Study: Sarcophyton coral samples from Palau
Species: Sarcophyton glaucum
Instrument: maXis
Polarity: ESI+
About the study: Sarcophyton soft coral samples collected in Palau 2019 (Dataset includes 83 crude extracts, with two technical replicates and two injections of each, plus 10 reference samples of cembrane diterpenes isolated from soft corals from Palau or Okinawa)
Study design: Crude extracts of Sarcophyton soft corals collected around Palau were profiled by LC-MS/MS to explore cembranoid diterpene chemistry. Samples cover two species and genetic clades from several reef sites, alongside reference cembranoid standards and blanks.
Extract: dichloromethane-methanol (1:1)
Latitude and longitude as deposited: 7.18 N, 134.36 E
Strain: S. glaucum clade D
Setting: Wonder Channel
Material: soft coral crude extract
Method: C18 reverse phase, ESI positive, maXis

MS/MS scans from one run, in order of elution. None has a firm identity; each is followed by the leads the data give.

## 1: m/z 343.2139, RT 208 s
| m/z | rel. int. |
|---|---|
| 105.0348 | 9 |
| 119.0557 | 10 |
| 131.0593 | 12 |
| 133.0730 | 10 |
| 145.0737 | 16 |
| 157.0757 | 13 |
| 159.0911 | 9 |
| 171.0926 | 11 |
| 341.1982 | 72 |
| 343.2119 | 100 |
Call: By mass alone: 157.0757 C10H9N2+.

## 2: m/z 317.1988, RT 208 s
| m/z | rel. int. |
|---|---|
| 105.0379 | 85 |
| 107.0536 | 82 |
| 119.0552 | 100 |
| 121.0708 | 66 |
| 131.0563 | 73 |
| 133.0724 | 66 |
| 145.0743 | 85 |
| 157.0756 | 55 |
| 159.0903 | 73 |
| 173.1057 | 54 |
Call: By mass alone: 157.0756 C10H9N2+.

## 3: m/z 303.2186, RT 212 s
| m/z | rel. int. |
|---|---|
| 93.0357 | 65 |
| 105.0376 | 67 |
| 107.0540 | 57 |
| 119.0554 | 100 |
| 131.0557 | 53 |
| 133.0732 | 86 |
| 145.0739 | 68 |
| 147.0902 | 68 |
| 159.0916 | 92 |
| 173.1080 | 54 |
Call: By mass alone: 159.0916 C10H11N2+. Often a marker: 159.0916 (tryptophan immonium); isomers are possible.

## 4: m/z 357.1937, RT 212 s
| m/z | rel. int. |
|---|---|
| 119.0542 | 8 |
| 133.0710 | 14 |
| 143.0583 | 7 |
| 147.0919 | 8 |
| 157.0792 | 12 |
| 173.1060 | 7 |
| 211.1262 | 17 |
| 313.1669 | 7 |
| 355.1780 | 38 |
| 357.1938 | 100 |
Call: By mass alone: 147.0919 C9H11N2+.

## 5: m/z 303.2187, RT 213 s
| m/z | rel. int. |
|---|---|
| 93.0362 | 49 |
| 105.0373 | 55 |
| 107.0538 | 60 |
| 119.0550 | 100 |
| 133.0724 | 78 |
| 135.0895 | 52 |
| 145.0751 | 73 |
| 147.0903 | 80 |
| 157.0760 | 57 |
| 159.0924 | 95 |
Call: By mass alone: 157.0760 C10H9N2+.

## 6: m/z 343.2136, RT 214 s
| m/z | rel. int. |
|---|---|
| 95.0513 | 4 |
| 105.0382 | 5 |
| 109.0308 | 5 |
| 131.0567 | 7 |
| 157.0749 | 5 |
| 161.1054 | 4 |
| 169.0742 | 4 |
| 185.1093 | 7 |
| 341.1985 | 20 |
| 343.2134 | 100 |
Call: No confident match or formula.

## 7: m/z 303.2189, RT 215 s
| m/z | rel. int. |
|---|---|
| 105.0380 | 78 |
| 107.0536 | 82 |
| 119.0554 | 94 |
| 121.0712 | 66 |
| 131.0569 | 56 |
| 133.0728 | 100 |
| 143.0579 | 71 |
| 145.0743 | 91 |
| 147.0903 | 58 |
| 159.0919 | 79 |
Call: By mass alone: 159.0919 C10H11N2+. Often a marker: 159.0919 (tryptophan immonium); isomers are possible.

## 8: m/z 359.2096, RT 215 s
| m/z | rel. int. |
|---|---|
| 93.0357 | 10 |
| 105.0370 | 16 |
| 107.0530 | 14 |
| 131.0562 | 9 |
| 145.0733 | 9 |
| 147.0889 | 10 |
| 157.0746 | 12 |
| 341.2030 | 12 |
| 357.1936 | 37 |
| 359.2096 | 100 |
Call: Best ion formula, uncertain: C22H28N2NaO+. This ion alone may not settle the call.

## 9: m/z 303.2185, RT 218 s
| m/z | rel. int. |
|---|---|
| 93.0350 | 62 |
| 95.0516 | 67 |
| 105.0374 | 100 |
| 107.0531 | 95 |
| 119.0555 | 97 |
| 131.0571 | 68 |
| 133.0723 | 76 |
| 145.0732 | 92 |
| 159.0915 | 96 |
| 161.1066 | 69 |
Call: By mass alone: 159.0915 C10H11N2+. Often a marker: 159.0915 (tryptophan immonium); isomers are possible.

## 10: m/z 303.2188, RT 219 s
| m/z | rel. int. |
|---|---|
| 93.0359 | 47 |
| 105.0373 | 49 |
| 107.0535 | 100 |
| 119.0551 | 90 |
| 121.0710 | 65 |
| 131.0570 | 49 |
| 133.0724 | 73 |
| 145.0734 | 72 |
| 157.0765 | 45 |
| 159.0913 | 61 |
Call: By mass alone: 159.0913 C10H11N2+, 157.0765 C10H9N2+. Often a marker: 159.0913 (tryptophan immonium); isomers are possible.

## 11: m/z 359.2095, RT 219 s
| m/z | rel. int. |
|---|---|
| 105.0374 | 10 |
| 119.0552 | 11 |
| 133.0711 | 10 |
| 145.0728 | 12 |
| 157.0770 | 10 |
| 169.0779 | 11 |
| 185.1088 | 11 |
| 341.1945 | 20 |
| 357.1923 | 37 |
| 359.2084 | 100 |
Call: Unknown.

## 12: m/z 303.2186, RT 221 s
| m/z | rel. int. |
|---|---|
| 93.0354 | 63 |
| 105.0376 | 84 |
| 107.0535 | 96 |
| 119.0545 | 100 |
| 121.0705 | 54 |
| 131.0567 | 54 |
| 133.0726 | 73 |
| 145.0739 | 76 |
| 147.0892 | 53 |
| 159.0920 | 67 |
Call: By mass alone: 159.0920 C10H11N2+. Often a marker: 159.0920 (tryptophan immonium); isomers are possible.

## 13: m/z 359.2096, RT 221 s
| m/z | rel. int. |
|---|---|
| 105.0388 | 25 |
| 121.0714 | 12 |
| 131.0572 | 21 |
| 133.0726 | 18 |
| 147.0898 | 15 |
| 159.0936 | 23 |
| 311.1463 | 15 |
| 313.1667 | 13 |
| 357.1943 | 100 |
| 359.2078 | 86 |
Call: Best ion formula, uncertain: C22H28N2NaO+. This ion alone may not settle the call.

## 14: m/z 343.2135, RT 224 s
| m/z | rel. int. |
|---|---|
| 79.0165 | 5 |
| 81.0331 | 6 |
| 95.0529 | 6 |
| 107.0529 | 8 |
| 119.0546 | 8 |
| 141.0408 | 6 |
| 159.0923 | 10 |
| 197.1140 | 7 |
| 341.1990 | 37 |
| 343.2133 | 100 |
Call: By mass alone: 81.0331 C5H5O+.

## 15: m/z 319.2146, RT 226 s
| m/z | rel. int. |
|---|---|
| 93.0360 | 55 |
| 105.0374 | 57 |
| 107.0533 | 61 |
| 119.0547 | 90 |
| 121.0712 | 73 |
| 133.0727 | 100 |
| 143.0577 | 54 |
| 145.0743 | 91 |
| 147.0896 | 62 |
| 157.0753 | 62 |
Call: No confident match or formula.

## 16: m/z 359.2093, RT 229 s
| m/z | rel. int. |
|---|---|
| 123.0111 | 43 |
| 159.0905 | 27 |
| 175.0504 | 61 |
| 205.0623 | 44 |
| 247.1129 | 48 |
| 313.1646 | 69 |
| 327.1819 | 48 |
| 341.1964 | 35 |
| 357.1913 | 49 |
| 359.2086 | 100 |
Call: Neutral losses: CH4O to 327.1819.

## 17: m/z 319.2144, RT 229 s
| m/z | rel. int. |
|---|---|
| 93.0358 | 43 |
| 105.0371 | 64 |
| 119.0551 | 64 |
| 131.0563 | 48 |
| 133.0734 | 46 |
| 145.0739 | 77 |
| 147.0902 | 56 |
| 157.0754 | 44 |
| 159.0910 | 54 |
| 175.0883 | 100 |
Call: Unassigned.

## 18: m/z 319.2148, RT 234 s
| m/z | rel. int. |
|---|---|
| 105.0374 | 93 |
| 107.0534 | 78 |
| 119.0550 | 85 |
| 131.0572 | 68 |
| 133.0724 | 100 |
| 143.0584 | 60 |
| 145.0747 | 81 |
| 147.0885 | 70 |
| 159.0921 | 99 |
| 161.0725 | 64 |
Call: By mass alone: 159.0921 C10H11N2+. Often a marker: 159.0921 (tryptophan immonium); isomers are possible.

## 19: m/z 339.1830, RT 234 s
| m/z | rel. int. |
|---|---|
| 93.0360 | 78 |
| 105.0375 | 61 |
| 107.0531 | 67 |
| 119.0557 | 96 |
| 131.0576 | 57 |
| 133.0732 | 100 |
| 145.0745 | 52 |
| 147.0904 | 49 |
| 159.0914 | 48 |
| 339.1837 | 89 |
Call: By mass alone: 159.0914 C10H11N2+. Often a marker: 159.0914 (tryptophan immonium); isomers are possible.

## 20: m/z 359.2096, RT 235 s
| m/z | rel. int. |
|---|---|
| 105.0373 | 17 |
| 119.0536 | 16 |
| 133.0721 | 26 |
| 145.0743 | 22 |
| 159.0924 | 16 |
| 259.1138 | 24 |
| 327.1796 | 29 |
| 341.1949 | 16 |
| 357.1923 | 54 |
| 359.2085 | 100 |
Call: Unknown.

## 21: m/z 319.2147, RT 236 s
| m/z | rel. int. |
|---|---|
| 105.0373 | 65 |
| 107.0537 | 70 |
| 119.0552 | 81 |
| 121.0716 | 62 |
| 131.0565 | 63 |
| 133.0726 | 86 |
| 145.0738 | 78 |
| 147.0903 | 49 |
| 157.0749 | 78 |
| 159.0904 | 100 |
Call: No confident match or formula.

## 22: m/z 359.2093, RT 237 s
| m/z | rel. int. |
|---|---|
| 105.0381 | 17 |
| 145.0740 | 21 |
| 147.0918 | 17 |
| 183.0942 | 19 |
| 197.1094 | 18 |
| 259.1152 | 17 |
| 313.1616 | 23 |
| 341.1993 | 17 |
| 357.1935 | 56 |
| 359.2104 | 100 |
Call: By mass alone: 147.0918 C9H11N2+.

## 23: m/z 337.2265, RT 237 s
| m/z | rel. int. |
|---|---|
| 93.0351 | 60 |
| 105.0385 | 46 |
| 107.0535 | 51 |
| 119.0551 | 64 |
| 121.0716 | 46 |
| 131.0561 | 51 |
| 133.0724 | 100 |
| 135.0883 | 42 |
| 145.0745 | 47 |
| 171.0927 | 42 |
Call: No annotation.

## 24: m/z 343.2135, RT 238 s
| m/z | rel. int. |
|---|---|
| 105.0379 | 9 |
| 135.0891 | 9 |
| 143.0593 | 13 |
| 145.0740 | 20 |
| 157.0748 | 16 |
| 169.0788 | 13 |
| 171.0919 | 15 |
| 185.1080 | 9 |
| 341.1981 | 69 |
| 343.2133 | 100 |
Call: By mass alone: 171.0919 C11H11N2+. Formula candidates: C19H27N4O2+ (31% of fragment height).

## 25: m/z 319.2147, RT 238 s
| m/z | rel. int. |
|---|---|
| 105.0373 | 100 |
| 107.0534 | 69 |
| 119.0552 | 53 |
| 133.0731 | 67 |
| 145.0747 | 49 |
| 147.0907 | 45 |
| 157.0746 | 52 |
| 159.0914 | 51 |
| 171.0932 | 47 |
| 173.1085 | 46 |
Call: By mass alone: 159.0914 C10H11N2+. Often a marker: 159.0914 (tryptophan immonium); isomers are possible.

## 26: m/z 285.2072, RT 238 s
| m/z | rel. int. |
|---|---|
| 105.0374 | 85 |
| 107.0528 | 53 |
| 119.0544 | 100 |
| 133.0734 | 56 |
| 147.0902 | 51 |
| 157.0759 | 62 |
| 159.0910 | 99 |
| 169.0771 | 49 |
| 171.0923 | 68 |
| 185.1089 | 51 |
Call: By mass alone: 171.0923 C11H11N2+, 157.0759 C10H9N2+.

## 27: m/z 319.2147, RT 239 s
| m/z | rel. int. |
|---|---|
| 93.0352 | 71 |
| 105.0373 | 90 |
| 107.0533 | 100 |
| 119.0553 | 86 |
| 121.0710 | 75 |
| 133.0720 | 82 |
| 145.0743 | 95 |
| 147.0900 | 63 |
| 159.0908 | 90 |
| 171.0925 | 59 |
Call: No confident match or formula.

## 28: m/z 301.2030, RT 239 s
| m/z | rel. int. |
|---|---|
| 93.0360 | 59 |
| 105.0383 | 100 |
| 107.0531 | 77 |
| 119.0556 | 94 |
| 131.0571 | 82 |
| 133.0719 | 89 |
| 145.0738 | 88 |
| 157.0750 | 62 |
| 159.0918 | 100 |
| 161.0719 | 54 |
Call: By mass alone: 159.0918 C10H11N2+. Often a marker: 159.0918 (tryptophan immonium); isomers are possible.

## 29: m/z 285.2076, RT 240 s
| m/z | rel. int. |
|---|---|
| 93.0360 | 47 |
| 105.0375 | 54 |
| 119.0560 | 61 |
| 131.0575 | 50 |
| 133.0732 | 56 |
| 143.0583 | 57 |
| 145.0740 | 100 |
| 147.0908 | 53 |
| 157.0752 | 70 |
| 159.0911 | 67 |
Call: Unknown.

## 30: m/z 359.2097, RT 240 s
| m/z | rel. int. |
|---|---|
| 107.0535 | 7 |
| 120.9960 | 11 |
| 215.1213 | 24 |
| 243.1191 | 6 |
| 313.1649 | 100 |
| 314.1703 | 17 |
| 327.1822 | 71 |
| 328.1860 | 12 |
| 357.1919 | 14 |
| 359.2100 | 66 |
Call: Neutral losses: CH4O to 327.1822. Formula candidates: C19H27N4O3+ (50% of fragment height).
